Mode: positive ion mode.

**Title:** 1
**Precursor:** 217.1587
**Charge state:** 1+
91.055: 189 [C7H7+]
95.086: 41 [C7H11+]
105.034: 31
105.070: 57 [C8H9+]
117.070: 106 [C9H9+]
119.086: 50 [C9H11+]
128.062: 35
129.070: 1000 [C10H9+]
131.086: 99 [C10H11+]
143.085: 110 [C11H11+]
147.080: 241 [C10H11O+]
157.101: 48 [C12H13+]
173.132: 56 [C13H17+]
217.159: 220 [C15H21O+ precursor]
$$$$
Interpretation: Tentatively alpha-hexylcinnamaldehyde, CCCCCCC(C=O)=Cc1ccccc1 or a related isomer (C15H20O, [M+H]+). Class: Cinnamaldehydes. Confidence 0.53. Retention 19 s.
Ranked candidates for C15H20O [M+H]+: alpha-hexylcinnamaldehyde, CCCCCCC(C=O)=Cc1ccccc1 (45%); something else (55%)

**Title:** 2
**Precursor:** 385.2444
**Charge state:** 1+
86.097: 644 [C5H12N+]
100.040: 269 [C4H6NO2+]
168.102: 249 [C9H14NO2+]
185.128: 1000 [C9H17N2O2+]
283.128: 38
304.696: 43
385.244: 486 [C18H33N4O5+ precursor]
$$$$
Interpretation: Ion formula probably C18H33N4O5+. Confidence 0.68. Retention 132 s.

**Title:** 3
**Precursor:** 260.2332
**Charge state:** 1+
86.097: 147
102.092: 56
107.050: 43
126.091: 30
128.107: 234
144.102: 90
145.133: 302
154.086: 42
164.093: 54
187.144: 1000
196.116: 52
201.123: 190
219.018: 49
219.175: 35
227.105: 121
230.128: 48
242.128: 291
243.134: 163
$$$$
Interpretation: Low-mass fragments fit 102.092 C5H12NO+, 86.097 C5H12N+. Tentative formulas, best first: C13H30N3O2+, score 0.20. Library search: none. Retention 109 s.

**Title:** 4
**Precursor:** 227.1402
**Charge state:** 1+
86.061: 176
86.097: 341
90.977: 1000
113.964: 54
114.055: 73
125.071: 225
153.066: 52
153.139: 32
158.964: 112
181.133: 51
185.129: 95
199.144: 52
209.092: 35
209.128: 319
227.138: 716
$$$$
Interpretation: C11H19N2O3+; most likely C11H18N2O3 as [M+H]+. No structure assigned. Retention 85 s.

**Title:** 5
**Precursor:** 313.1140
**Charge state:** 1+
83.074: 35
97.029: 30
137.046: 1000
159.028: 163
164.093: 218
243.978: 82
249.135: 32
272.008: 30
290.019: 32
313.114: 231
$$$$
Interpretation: Tentative formulas, best first: C12H17N4O6+, score 0.11. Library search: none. Retention 60 s.

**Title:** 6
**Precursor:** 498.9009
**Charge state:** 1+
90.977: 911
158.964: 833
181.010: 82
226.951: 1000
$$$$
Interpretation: Likely salt cluster ion: C7H3O10F6Na6+. Confidence 0.96. Retention 45 s.

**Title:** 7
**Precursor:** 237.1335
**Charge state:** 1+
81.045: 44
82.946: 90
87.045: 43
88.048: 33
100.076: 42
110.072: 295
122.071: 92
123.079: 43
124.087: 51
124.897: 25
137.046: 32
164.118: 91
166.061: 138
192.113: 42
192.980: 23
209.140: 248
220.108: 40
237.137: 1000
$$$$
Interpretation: Mass differences fit NH3 to 220.108, CO to 209.140, CH3NO to 192.113. Tentative formulas, best first: C11H17N4O2+, score 0.88. If C11H17N4O2+: peaks explained: 220.108 C11H14N3O2+, 209.140 C10H17N4O+, 192.113 C10H14N3O+, 166.061 C7H8N3O2+, 164.118 C9H14N3+, 137.046 C5H5N4O+, 124.087 C6H10N3+, 122.071 C6H8N3+, 110.072 C5H8N3+, 100.076 C5H10NO+, 87.045 C4H7O2+, 81.045 C4H5N2+. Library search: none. Retention 54 s.

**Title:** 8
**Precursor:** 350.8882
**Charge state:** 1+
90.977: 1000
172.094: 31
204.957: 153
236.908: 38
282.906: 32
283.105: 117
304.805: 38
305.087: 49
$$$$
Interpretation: Likely inorganic or metal-containing ion. Confidence 0.80. Retention 43 s.

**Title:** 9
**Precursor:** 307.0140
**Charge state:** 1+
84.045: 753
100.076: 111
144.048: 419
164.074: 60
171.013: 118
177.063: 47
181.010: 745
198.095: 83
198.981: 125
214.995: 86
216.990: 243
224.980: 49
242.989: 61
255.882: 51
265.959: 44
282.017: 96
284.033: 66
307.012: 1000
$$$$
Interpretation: Low-mass fragments fit 100.076 C5H10NO+, 84.045 C4H6NO+. Formula: undetermined. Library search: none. Retention 62 s.

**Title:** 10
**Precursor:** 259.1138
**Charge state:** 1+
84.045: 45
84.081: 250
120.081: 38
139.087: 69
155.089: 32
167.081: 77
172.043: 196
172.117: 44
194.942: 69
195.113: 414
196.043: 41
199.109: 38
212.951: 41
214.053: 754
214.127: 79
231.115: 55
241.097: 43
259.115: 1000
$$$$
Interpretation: Low-mass fragments fit 84.045 C4H6NO+. Formula: undetermined. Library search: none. Retention 124 s.

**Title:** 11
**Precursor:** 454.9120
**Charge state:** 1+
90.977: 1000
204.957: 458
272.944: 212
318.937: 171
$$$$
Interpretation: Likely inorganic or metal-containing ion. Confidence 0.80. Retention 44 s.

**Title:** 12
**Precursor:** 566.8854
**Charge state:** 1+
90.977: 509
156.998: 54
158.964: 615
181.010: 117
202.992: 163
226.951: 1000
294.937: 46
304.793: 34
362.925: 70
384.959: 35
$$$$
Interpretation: Likely inorganic or metal-containing ion. Confidence 0.80. Retention 47 s.

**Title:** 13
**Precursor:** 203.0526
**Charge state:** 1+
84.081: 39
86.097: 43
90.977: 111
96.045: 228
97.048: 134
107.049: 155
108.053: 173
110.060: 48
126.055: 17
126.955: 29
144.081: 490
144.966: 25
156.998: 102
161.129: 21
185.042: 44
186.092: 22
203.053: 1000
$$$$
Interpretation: Low-mass fragments fit 110.060 C6H8NO+, 96.045 C5H6NO+. Formula: undetermined. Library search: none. Retention 53 s.

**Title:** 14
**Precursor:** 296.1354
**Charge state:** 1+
164.093: 1000 [C7H10N5+]
180.088: 100 [C7H10N5O+]
195.113: 30
296.135: 246 [C12H18N5O4+ precursor]
$$$$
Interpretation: Tentatively n6-ethyladenosine, CCNc1ncnc2c1ncn2C1OC(CO)C(O)C1O or a related isomer (C12H17N5O4, [M+H]+). Confidence 0.58. Retention 107 s.
Ranked candidates for C12H17N5O4 [M+H]+: N6,N6-Dimethyladenosine, CN(C)c1ncnc2c1ncn2C1OC(CO)C(O)C1O (30%); n6-ethyladenosine, CCNc1ncnc2c1ncn2C1OC(CO)C(O)C1O (6%); something else (64%)

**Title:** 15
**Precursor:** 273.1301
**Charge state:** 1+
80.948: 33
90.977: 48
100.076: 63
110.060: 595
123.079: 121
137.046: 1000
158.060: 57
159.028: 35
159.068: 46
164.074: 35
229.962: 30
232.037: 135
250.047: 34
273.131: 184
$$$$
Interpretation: Formula: undetermined. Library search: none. Retention 50 s.

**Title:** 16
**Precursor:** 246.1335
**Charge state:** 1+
83.061: 10
84.081: 111 [C5H10N+]
90.977: 117
108.081: 15 [C7H10N+]
110.060: 11 [C6H8NO+]
120.081: 11 [C8H10N+]
126.053: 52
140.071: 7 [C7H10NO2+]
143.031: 48
156.063: 8
156.102: 114 [C8H14NO2+]
186.113: 9 [C9H16NO3+]
195.036: 11
204.957: 8
210.073: 11
223.031: 10
228.123: 32 [C11H18NO4+]
246.133: 1000 [C11H20NO5+ precursor]
$$$$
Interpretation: Ion formula probably C11H20NO5+. This spectrum alone may not be enough to confirm it. Confidence 0.79. Retention 45 s.

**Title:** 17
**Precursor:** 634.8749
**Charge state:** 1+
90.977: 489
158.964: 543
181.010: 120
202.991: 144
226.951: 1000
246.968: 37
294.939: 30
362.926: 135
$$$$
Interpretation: Likely inorganic or metal-containing ion. Confidence 0.80. Retention 46 s.

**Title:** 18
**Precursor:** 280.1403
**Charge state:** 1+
90.977: 23
137.060: 63 [C8H9O2+]
144.048: 39
152.057: 23
164.093: 763 [C7H10N5+]
216.088: 104 [C10H10N5O+]
262.092: 60
262.130: 96 [C12H16N5O2+]
280.140: 1000 [C12H18N5O3+ precursor]
$$$$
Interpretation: C12H18N5O3+; most likely C12H17N5O3 as [M+H]+. No structure assigned. Confidence 0.80. Retention 81 s.

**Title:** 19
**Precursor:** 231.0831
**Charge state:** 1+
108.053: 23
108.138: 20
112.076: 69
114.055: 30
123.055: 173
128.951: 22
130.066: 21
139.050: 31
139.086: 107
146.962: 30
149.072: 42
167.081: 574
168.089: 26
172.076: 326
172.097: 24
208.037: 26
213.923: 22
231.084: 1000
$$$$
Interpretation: Low-mass fragments fit 139.050 C6H7N2O2+. Formula: undetermined. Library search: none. Retention 66 s.

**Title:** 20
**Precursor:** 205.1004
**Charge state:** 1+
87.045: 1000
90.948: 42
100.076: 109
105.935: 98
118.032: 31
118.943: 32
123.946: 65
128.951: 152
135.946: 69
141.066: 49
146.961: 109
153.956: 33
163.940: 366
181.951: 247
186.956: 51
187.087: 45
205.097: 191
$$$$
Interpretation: Low-mass fragments fit 100.076 C5H10NO+, 87.045 C4H7O2+. Formula: undetermined. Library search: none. Retention 84 s.

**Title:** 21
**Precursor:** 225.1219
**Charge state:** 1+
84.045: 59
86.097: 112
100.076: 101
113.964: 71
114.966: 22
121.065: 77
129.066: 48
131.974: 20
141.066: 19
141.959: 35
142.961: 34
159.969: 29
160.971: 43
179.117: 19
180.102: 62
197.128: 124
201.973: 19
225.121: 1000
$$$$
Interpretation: The ion is C9H18N2NaO3+. This ion alone may not settle the call. Retention 138 s.

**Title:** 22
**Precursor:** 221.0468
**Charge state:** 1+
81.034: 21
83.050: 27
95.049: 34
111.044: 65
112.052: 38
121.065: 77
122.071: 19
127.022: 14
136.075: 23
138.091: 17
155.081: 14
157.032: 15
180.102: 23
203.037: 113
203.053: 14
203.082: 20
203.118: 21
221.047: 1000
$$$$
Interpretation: Mass differences fit H2O to 203.037, CH2O2 + H2O to 157.032. Tentative formulas, best first: C8H13O5S+, score 0.69. If C8H13O5S+: fragments: 203.037 C8H11O4S+, 157.032 C7H9O2S+, 127.022 C6H7OS+, 121.065 C8H9O+, 111.044 C6H7O2+, 95.049 C6H7O+, 83.050 C5H7O+, 81.034 C5H5O+. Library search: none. Retention 51 s.

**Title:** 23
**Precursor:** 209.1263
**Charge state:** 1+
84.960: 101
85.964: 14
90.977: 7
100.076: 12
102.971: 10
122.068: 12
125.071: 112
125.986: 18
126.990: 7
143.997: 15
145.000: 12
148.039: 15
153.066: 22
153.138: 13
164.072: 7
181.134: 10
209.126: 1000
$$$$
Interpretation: Ion formula probably C9H18N2NaO2+. Retention 111 s.

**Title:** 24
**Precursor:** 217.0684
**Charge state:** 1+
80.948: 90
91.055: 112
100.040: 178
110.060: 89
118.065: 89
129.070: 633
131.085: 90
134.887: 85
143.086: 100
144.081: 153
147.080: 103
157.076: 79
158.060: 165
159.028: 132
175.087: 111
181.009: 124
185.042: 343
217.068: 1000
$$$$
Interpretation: Mass differences fit CH4O to 185.042. Low-mass fragments fit 157.076 C10H9N2+, 144.081 C10H10N+, 143.086 C11H11+, 131.085 C10H11+, 129.070 C10H9+, 100.040 C4H6NO2+, 91.055 C7H7+. Formula: undetermined. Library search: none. Retention 54 s.

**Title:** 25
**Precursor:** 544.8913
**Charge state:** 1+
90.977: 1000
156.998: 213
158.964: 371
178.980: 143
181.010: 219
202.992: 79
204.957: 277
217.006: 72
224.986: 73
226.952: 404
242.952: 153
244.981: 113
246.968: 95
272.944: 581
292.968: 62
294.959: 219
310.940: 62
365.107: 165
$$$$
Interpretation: Likely inorganic or metal-containing ion. Confidence 0.80. Retention 47 s.

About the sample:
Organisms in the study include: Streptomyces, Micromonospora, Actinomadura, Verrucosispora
MS platform: Q Exactive
Material: bacterial culture crude extract
Time: 7 days
Extract: ethyl acetate
Strain: PTE-024
Method: Q Exactive, C18, positive mode
Medium: medium A1
Data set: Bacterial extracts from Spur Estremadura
